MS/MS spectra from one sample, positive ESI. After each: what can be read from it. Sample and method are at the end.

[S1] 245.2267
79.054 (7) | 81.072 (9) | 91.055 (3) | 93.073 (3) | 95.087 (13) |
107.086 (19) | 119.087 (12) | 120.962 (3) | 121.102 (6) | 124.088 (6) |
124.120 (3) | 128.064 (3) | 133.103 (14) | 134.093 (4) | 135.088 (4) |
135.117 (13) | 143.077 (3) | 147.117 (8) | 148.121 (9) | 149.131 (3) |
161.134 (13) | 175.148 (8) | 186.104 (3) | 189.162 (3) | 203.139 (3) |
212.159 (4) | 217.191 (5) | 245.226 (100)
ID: Formula candidates: C18H29+, score 0.77. If C18H29+: fragments: 161.134 C12H17+, 147.117 C11H15+, 133.103 C10H13+, 121.102 C9H13+, 119.087 C9H11+, 107.086 C8H11+, 95.087 C7H11+, 91.055 C7H7+, 79.054 C6H7+. RT = 9.8 min

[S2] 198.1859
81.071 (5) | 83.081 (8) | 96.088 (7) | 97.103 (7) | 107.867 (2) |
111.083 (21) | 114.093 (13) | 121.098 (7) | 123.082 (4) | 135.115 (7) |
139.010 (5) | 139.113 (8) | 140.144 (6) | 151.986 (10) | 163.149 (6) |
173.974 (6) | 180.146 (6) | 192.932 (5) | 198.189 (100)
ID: Losses from the precursor: H2O + NH3 to 163.149, C3H9N to 139.113. Low-mass fragments fit 140.144 C9H18N+, 114.093 C6H12NO+. RT = 9.8 min

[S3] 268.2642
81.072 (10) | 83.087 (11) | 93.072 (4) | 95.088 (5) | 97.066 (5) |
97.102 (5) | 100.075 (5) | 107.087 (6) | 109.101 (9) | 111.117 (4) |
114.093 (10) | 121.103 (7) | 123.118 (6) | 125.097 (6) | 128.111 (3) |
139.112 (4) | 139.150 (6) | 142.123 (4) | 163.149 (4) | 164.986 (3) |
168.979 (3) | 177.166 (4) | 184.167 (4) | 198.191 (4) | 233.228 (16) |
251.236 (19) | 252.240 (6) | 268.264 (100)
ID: Ion formula probably C17H34NO+. This scan alone may not settle the call. RT = 9.8 min

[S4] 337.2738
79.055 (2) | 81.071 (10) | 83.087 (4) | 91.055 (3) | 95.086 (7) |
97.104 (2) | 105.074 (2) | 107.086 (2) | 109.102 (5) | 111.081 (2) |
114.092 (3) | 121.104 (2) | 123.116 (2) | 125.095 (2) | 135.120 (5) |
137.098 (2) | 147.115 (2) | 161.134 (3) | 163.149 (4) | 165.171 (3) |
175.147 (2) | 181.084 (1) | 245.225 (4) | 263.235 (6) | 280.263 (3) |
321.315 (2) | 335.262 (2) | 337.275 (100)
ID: The ion is C21H37O3+. RT = 9.8 min

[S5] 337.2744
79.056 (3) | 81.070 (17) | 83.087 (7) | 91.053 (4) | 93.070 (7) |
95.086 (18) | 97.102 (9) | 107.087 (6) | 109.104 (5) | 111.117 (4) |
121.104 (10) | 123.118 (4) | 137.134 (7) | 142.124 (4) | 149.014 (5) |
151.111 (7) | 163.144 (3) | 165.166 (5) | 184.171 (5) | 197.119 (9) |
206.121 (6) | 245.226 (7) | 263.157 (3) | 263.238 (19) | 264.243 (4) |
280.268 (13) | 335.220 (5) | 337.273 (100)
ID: Low-mass fragments fit 137.134 C10H17+, 123.118 C9H15+, 111.117 C8H15+, 97.102 C7H13+, 95.086 C7H11+, 93.070 C7H9+, 81.070 C6H9+. RT = 9.8 min

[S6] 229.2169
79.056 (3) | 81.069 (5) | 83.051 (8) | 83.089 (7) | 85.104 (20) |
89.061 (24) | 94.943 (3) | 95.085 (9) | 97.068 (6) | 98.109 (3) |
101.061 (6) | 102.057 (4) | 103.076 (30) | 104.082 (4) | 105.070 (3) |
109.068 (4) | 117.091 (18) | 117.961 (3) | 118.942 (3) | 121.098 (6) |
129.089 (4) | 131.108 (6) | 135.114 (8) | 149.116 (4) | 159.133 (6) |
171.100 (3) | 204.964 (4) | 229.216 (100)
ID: Ion formula probably C14H29O2+. This scan alone may not settle the call. RT = 9.9 min

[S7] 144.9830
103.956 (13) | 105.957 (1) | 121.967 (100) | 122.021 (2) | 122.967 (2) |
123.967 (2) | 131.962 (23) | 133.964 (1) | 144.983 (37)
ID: Ion formula probably C5H2N2NaS+. This spectrum alone may not be enough to confirm it. Some main peaks are unassigned, so the spectrum may be mixed. RT = 9.9 min

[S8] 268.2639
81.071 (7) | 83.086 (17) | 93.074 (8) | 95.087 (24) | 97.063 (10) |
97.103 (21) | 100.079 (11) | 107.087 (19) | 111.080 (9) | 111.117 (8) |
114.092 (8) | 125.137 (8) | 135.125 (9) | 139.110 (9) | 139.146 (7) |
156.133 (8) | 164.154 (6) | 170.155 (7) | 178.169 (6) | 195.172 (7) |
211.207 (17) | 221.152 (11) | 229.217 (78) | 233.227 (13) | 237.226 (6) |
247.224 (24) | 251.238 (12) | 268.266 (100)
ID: Ion formula probably C17H34NO+. RT = 9.9 min

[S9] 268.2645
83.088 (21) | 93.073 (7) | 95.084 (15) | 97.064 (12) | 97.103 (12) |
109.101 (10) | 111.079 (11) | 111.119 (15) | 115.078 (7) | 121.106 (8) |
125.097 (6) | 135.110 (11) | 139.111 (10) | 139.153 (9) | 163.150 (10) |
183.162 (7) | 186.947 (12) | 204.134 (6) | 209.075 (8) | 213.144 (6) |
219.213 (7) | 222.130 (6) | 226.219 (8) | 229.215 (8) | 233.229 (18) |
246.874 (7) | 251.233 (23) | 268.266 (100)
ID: Ion formula probably C17H34NO+. This scan alone may not settle the call. RT = 10.0 min

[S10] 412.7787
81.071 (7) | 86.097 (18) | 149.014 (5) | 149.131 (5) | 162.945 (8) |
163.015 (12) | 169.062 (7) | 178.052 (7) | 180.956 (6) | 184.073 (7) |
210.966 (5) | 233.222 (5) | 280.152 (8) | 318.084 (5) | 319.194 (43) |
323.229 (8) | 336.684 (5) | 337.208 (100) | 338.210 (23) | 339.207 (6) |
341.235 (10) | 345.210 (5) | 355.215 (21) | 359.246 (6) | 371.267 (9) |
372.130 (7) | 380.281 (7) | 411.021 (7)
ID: Low-mass fragments fit 169.062 C7H9N2O3+, 86.097 C5H12N+, 81.071 C6H9+. RT = 10.0 min

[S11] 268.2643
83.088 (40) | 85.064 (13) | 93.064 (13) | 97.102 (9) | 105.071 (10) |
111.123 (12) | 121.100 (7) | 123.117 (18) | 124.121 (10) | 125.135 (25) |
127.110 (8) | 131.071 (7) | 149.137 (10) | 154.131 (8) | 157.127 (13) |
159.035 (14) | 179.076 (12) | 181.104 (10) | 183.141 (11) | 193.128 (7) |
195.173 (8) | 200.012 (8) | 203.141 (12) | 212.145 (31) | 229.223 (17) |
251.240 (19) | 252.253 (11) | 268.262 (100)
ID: Losses from the precursor: NH3 to 251.240. Low-mass fragments fit 123.117 C9H15+, 97.102 C7H13+. RT = 10.0 min

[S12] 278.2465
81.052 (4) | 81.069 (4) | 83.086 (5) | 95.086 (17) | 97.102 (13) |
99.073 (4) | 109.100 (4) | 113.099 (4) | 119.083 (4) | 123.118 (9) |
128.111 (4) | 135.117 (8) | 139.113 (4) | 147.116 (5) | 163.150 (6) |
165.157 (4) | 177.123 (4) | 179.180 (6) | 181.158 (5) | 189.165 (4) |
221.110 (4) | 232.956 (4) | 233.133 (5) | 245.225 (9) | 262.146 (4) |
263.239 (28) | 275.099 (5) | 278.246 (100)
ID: Low-mass fragments fit 135.117 C10H15+, 97.102 C7H13+, 95.086 C7H11+, 83.086 C6H11+. Formula candidates: C18H32NO+, score 0.12. RT = 10.0 min

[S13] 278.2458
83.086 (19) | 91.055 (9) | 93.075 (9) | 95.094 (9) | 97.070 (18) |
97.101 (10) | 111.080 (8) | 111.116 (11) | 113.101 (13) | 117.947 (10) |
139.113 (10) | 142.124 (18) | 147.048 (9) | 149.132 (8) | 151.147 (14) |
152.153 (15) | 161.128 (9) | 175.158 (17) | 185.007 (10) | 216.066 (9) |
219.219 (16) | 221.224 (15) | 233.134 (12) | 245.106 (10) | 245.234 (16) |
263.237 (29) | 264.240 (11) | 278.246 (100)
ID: Ion formula probably C16H33NNaO+. This ion alone may not settle the call. RT = 10.1 min

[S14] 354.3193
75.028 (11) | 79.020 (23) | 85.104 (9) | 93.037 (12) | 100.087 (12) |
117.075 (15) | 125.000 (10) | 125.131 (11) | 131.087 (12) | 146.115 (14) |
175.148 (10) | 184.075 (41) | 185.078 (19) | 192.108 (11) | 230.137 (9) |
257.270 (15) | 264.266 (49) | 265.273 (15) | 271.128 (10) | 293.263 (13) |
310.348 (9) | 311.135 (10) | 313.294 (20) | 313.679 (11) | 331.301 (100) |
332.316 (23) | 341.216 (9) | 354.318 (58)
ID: Low-mass fragments fit 131.087 C10H11+, 100.087 C4H10N3+. RT = 10.1 min

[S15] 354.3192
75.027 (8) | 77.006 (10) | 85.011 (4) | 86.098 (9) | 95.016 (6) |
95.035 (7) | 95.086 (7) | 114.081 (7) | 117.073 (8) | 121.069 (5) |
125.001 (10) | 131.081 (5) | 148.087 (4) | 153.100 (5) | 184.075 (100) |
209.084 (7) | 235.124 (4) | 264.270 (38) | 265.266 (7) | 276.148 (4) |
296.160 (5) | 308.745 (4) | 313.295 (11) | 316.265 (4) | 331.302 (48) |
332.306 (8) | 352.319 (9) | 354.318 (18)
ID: Low-mass fragments fit 95.086 C7H11+, 86.098 C5H12N+. RT = 10.1 min

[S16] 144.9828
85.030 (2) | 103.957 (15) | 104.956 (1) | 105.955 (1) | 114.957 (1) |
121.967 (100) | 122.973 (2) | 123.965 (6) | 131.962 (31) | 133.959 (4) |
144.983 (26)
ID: Ion formula probably C5H2N2NaS+. This spectrum alone may not be enough to confirm it. Some main peaks are unassigned, so the spectrum may be mixed. RT = 10.1 min

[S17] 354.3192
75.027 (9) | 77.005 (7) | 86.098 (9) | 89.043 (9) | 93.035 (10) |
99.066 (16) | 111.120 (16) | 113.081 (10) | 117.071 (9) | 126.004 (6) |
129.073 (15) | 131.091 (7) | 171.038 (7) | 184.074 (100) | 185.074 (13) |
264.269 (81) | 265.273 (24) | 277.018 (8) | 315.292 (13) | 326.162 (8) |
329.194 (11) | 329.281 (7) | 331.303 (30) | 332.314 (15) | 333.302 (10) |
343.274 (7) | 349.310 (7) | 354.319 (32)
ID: Low-mass fragments fit 117.071 C9H9+, 86.098 C5H12N+. RT = 10.1 min

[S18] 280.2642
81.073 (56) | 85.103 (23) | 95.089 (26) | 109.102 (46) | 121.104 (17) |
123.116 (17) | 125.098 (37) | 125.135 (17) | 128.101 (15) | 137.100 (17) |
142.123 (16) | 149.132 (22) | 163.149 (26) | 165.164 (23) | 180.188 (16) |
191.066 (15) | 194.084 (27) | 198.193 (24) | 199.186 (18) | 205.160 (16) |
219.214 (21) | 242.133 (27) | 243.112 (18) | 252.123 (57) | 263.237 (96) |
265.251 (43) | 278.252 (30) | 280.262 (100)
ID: Low-mass fragments fit 165.164 C12H21+, 163.149 C12H19+, 109.102 C8H13+. RT = 10.1 min

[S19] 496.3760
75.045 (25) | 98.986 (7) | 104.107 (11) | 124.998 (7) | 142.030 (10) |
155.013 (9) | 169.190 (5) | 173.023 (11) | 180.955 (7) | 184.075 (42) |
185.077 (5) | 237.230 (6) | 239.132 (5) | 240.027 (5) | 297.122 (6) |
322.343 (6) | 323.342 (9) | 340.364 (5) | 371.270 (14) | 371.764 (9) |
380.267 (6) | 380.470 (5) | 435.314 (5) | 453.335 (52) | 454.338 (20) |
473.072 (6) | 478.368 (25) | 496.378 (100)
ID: C25H55NO6P+; most likely C25H54NO6P as [M+H]+. No structure assigned. Likely class: Glycerophospholipids. RT = 10.1 min.
Peak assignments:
- 496.378: C25H55NO6P+ precursor
- 478.368: C25H53NO5P+ (H2O lost)
- 453.335: C23H50O6P+ (C2H5N lost)
- 184.075: C5H15NO4P+
- 173.023: C3H10O6P+
- 104.107: C5H14NO+
- 75.045: C3H7O2+

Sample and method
Sample origin: Mus musculus
Mass spectrometer: maXis 4G
Study design: Plasma from portal vein and peripheral blood of germ-free and specific-pathogen-free mice was profiled to see how the gut microbiota shapes circulating metabolites such as bile acids. Each sample was run undiluted and at 10x dilution.
Sample metadata: extract: methanol; dose: undiluted; setting: germ-free; material: peripheral blood plasma
Dataset: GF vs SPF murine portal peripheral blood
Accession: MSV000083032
